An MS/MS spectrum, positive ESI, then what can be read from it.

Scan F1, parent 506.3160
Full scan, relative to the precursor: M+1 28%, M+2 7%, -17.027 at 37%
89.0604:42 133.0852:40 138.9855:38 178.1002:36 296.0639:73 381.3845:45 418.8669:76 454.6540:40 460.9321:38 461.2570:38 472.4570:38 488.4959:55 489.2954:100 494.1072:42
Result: Losses from the precursor: C2H7N to 461.2570. Low-mass fragments fit 89.0604 C4H9O2+. Formula: undetermined. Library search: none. Eluted at 638 s. Collision energy 15.

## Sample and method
Mass spectrometer: Waters SYNAPT G2-S
